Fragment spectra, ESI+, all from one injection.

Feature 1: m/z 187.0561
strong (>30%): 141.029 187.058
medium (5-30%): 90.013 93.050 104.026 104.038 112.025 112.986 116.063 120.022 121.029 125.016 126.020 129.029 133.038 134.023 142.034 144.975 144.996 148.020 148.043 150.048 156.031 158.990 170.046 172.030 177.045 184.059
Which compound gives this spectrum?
Precursor loses C2H5NO2 to 112.025. No formula scored well. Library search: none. tR 15 s.

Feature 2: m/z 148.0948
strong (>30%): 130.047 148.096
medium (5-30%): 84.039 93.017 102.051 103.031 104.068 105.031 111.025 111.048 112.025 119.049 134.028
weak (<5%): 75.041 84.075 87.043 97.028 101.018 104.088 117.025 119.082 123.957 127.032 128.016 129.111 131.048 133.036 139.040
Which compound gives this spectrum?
By mass alone: 87.043 C4H7O2+. No formula scored well. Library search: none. tR 15 s.

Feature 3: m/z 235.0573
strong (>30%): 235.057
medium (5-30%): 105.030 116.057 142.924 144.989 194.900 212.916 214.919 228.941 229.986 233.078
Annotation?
Ion formula C10H12NaO5+; adduct and structure open. Another ion of the same compound would help confirm this. tR 77 s.

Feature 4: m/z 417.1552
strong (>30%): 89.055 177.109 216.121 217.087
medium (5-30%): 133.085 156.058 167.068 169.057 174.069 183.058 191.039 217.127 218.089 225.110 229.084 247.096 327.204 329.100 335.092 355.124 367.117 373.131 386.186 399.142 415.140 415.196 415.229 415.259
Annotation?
Best ion formula, uncertain: C22H25O8+. Another ion of the same compound would help confirm this. tR 148 s.

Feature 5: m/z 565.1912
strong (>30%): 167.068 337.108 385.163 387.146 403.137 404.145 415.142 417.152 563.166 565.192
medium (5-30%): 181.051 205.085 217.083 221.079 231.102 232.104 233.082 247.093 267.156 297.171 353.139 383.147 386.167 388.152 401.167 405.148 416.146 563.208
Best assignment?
Precursor loses C6H10O5 to 403.137. No formula scored well. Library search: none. tR 150 s.

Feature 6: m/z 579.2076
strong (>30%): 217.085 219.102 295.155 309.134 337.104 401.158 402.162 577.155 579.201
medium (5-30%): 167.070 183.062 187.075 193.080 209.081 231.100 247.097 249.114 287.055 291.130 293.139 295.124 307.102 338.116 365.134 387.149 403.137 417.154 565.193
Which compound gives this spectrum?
Best ion formula, uncertain: C28H35O13+. (p = 0.58). tR 151 s.
Assigned peaks: m/z 167.070 C9H11O3+; m/z 187.075 C12H11O2+; m/z 209.081 C11H13O4+; m/z 217.085 C13H13O3+; m/z 219.102 C13H15O3+; m/z 231.100 C14H15O3+; m/z 247.097 C14H15O4+; m/z 287.055 C15H11O6+; m/z 293.139 C16H21O5+; m/z 295.155 C16H23O5+; m/z 307.102 C12H19O9+; m/z 309.134 C16H21O6+; m/z 337.104 C20H17O5+; m/z 365.134 C22H21O5+; m/z 387.149 C14H27O12+; m/z 401.158 C22H25O7+; m/z 403.137 C21H23O8+; m/z 417.154 C22H25O8+; m/z 565.193 C27H33O13+ (loss of CH2); m/z 579.201 C28H35O13+ (precursor)

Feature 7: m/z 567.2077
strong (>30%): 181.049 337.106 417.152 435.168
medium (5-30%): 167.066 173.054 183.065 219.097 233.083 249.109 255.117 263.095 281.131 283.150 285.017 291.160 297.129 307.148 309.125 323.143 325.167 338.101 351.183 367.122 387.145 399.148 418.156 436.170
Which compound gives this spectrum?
Precursor loses C5H8O4 to 435.168, C6H12O6 to 387.145. No formula scored well. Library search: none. tR 159 s.

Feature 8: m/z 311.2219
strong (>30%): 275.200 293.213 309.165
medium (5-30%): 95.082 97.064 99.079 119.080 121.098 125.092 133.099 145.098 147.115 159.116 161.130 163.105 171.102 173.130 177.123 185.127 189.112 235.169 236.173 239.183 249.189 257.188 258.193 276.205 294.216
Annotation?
Ion C18H31O4+, likely [M+H]+ of C18H30O4; structure open. (p = 0.80). tR 170 s.
Assigned peaks: m/z 97.064 C6H9O+; m/z 99.079 C6H11O+; m/z 147.115 C11H15+; m/z 159.116 C12H15+; m/z 171.102 C9H15O3+; m/z 189.112 C9H17O4+; m/z 235.169 C15H23O2+ (loss of C3H8O2); m/z 257.188 C18H25O+ (loss of 3 H2O); m/z 275.200 C18H27O2+ (loss of 2 H2O); m/z 293.213 C18H29O3+ (loss of H2O)

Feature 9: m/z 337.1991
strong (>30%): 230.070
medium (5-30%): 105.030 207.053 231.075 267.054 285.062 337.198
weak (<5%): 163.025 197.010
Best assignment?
Reads as metal adduct ion. (p = 0.53). tR 175 s.

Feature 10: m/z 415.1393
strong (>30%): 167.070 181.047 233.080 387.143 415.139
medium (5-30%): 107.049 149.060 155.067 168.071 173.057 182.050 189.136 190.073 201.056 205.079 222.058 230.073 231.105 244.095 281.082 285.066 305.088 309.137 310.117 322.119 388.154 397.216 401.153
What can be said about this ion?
Best ion formula, uncertain: C22H23O8+. (p = 0.82). tR 176 s.
Assigned peaks: m/z 107.049 C7H7O+; m/z 149.060 C9H9O2+; m/z 167.070 C9H11O3+; m/z 173.057 C11H9O2+; m/z 181.047 C9H9O4+; m/z 233.080 C13H13O4+; m/z 281.082 C17H13O4+; m/z 387.143 C21H23O7+ (loss of CO); m/z 415.139 C22H23O8+ (precursor)

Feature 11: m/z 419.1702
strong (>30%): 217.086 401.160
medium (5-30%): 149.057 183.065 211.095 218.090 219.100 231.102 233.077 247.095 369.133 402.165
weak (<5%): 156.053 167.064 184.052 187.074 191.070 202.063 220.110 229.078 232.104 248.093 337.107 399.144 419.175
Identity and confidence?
Ion C22H27O8+, likely [M+H]+ of C22H26O8; structure open. This scan alone may not settle the call. (p = 0.76). tR 177 s.
Structure candidates for C22H26O8 [M+H]+, most likely first: 0.25 syringaresinol, COc1cc(C2OCC3C(c4cc(OC)c(O)c(OC)c4)OCC23)cc(OC)c1O; 0.75 not listed
Assigned peaks: m/z 149.057 C9H9O2+; m/z 183.065 C9H11O4+; m/z 211.095 C11H15O4+; m/z 217.086 C13H13O3+; m/z 219.100 C13H15O3+; m/z 231.102 C14H15O3+; m/z 247.095 C14H15O4+; m/z 369.133 C21H21O6+ (loss of CH6O2); m/z 401.160 C22H25O7+ (loss of H2O)

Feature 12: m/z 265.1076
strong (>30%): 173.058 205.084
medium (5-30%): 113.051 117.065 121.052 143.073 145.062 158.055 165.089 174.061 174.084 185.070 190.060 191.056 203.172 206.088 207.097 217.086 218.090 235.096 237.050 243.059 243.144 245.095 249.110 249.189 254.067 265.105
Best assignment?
Best ion formula, uncertain: C14H17O5+. (p = 0.87). tR 186 s.
Structure candidates for C14H16O5 [M+H]+, most likely first: 0.15 COC(=O)C1=C(O)CCc2c1ccc(OC)c2OC; 0.85 not listed
Assigned peaks: m/z 165.089 C10H13O2+; m/z 173.058 C11H9O2+ (loss of C3H8O3); m/z 205.084 C12H13O3+ (loss of C2H4O2); m/z 217.086 C13H13O3+ (loss of CH4O2); m/z 235.096 C13H15O4+ (loss of CH2O); m/z 265.105 C14H17O5+ (precursor)

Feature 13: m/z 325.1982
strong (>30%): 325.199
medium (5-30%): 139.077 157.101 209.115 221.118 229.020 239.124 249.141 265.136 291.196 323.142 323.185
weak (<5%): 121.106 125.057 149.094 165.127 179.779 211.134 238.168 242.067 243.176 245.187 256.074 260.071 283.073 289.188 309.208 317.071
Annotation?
Best ion formula, uncertain: C16H30NaO5+. This scan alone may not settle the call. tR 186 s.

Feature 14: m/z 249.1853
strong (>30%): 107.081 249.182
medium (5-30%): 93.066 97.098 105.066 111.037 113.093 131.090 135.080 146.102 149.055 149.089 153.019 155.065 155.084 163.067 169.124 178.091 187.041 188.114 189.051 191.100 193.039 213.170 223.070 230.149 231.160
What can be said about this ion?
Best ion formula, uncertain: C16H25O2+. This scan alone may not settle the call. tR 190 s.

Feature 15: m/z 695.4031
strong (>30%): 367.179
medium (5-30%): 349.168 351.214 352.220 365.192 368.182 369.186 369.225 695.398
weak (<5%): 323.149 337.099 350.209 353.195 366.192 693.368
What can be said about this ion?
No formula scored well. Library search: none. tR 191 s.

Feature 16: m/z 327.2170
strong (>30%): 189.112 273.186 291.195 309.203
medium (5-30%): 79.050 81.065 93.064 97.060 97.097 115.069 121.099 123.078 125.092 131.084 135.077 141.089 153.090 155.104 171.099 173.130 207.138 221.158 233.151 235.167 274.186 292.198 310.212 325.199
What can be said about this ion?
Best ion formula, uncertain: C18H31O5+. (p = 0.84). tR 195 s.
Assigned peaks: m/z 121.099 C9H13+; m/z 131.084 C10H11+; m/z 141.089 C8H13O2+; m/z 153.090 C9H13O2+; m/z 171.099 C9H15O3+; m/z 173.130 C13H17+; m/z 189.112 C9H17O4+; m/z 207.138 C13H19O2+; m/z 233.151 C15H21O2+ (loss of C3H10O3); m/z 235.167 C15H23O2+ (loss of C3H8O3); m/z 273.186 C18H25O2+ (loss of 3 H2O); m/z 291.195 C18H27O3+ (loss of 2 H2O); m/z 309.203 C18H29O4+ (loss of H2O)

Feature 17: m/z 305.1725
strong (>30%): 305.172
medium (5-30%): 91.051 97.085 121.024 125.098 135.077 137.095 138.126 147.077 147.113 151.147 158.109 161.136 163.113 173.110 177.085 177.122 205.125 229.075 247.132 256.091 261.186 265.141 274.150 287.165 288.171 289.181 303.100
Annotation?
Best ion formula, uncertain: C16H26NaO4+. Another ion of the same compound would help confirm this. tR 198 s.

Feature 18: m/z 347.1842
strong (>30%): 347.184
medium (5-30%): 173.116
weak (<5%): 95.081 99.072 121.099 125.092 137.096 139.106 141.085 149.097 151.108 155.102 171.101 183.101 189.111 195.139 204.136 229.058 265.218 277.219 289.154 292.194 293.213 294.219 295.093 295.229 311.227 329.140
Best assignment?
Best ion formula, uncertain: C18H28NaO5+. Another ion of the same compound would help confirm this. tR 205 s.

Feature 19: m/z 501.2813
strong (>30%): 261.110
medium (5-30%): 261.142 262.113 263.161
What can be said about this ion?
Best ion formula, uncertain: C27H42NaO7+. Another ion of the same compound would help confirm this. (p = 0.51). tR 207 s.

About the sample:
Organism or sample type: Homo sapiens
Mass spectrometer: maXis
Study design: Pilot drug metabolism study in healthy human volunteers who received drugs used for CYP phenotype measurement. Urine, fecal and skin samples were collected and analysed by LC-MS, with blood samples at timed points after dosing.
Clinical group: healthy
Material: skin
Project: DrugMetabolism
